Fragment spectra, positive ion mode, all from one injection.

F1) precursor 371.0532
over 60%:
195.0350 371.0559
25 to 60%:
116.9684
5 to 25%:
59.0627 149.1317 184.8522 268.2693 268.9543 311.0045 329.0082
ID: Reads as metal adduct ion. This scan alone may not settle the call. Observed at 11.1 min.

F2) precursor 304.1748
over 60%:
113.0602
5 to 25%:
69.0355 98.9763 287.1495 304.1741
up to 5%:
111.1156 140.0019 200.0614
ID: Tentative composition C14H26NO6+. The call may need more than this one scan. Observed at 19.9 min.
Peak formulas, by exact mass: 304.1741 C14H26NO6+ (precursor); 287.1495 C14H23O6+ (loss of NH3); 113.0602 C6H9O2+
Ranked candidates for C14H22O6 [M+NH4]+: C=C(C)C(=O)OCCOCCOCCOC(=O)C(=C)C: 38%; none of these: 62%

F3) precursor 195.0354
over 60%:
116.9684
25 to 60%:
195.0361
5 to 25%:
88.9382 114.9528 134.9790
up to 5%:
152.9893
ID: Reads as inorganic or metal-containing ion. Observed at 11.3 min.

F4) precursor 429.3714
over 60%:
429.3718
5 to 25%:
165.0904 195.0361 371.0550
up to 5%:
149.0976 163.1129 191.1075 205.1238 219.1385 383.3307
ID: C29H49O2+; most likely C29H48O2 as [M+H]+. No structure assigned. Likely class: Prenol lipids. Observed at 11.4 min.
Peak formulas, by exact mass: 429.3718 C29H49O2+ (precursor); 383.3307 C27H43O+ (loss of C2H6O); 219.1385 C14H19O2+; 191.1075 C12H15O2+; 165.0904 C10H13O2+
Ranked candidates for C29H48O2 [M+H]+: Cc1c(C)c2c(c(C)c1O)CCC(C)(C=CCC(C)CCCC(C)CCCC(C)C)O2: 25%; C=C(C)C(CCC(C)CCCC(C)C)CCC1(C)CCc2c(C)c(O)c(C)c(C)c2O1: 3%; none of these: 72%

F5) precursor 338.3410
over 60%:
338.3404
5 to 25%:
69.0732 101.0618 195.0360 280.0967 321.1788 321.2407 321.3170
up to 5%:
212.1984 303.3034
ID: Composition C22H44NO+; not identified further. Observed at 11.3 min.

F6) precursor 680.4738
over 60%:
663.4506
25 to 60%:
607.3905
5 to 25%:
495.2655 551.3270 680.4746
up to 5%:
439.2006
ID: [M+NH4]+ of C42H63O4P; probably Tris(2,4-di-tert-butylphenyl)phosphate, CC(C)(C)c1ccc(OP(=O)(Oc2ccc(C(C)(C)C)cc2C(C)(C)C)Oc2ccc(C(C)(C)C)cc2C(C)(C)C)c(C(C)(C)C)c1 or a near isomer. Likely class: Organic phosphoric acids and derivatives. Observed at 14.9 min.
Peak formulas, by exact mass: 680.4746 C42H67NO4P+ (precursor); 663.4506 C42H64O4P+ (loss of NH3); 607.3905 C38H56O4P+ (loss of C4H11N); 551.3270 C34H48O4P+; 495.2655 C30H40O4P+; 439.2006 C26H32O4P+
Ranked candidates for C42H63O4P [M+NH4]+: Tris(2,4-di-tert-butylphenyl)phosphate, CC(C)(C)c1ccc(OP(=O)(Oc2ccc(C(C)(C)C)cc2C(C)(C)C)Oc2ccc(C(C)(C)C)cc2C(C)(C)C)c(C(C)(C)C)c1: 36%; tris(3,5-ditert-butylphenyl) phosphate, CC(C)(C)c1cc(OP(=O)(Oc2cc(C(C)(C)C)cc(C(C)(C)C)c2)Oc2cc(C(C)(C)C)cc(C(C)(C)C)c2)cc(C(C)(C)C)c1: 4%; none of these: 60%

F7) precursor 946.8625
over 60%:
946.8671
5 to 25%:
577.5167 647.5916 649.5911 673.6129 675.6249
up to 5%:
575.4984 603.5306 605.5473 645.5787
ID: Tentative composition C60H114NO6+. The selected precursor is its M+2 isotope peak. Observed at 11.3 min.

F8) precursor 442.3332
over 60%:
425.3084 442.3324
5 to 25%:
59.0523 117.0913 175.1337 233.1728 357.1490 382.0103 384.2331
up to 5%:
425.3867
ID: Losses from the precursor: NH3 to 425.3084. Fragments with one fitting formula: 117.0913 C6H13O2+. Ranked ion formulas (unconfirmed): C25H48NO3S+ (35% of fragment height). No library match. Observed at 16.3 min.

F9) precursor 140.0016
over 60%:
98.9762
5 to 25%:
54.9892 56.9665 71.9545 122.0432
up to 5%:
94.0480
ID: Reads as inorganic or metal-containing ion. Observed at 18.2 min.

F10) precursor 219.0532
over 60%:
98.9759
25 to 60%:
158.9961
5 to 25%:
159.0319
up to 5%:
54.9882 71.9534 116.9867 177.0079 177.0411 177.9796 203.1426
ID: Reads as metal adduct ion. Observed at 18.1 min.

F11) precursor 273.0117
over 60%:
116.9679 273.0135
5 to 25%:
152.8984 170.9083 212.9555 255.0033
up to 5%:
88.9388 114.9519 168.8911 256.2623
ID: Reads as inorganic or metal-containing ion. Observed at 18.0 min.

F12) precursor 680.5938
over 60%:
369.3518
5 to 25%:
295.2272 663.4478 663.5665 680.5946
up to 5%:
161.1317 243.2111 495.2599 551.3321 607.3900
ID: Tentatively CCCc1oc(CCCCCCCCC(=O)OC2CCC3(C)C(=CCC4C3CCC3(C)C(C(C)CCCC(C)C)CCC43)C2)c(C)c1C or a related isomer (C45H74O3, [M+NH4]+). Likely class: Steroids and steroid derivatives. Observed at 10.1 min.
Peak formulas, by exact mass: 680.5946 C45H78NO3+ (precursor); 663.5665 C45H75O3+ (loss of NH3); 369.3518 C27H45+; 295.2272 C18H31O3+

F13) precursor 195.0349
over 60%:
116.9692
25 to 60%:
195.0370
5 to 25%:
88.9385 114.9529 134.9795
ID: Reads as inorganic or metal-containing ion. Observed at 10.9 min.

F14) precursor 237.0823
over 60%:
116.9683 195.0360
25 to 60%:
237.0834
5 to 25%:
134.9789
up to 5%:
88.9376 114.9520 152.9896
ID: Probably not a sample metabolite as such: calcium adduct ion, CaC8H21O3S+. Observed at 11.1 min.

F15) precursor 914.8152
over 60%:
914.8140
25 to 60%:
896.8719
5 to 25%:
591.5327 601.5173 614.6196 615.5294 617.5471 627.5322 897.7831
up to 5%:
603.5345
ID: Composition C58H108NO6+; not identified further. Observed at 10.6 min.

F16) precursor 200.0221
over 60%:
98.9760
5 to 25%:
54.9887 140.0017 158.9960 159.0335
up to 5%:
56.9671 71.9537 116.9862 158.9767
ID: Probably not a sample metabolite as such: calcium adduct ion, CaC6H10NO4+. Observed at 18.2 min.

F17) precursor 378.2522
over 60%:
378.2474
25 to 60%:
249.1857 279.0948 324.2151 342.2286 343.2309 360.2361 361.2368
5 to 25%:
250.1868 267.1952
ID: Formula: undetermined. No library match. Observed at 14.3 min.

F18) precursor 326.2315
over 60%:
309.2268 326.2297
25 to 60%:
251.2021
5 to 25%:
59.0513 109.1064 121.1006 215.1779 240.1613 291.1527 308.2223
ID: Losses from the precursor: H2O to 308.2223. Fragments with one fitting formula: 121.1006 C9H13+. Formula: undetermined. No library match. Observed at 11.5 min.

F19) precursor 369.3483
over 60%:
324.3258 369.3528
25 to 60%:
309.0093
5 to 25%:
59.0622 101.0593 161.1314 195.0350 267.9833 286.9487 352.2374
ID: Tentative composition C27H45+. The call may need more than this one scan. Observed at 14.1 min.

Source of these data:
Species: Homo sapiens
Sample metadata: treatment: aromatase inhibitor therapy; material: serum; clinical group: no significant arthralgia, stayed on therapy; time: 3 months; method: positive mode
Data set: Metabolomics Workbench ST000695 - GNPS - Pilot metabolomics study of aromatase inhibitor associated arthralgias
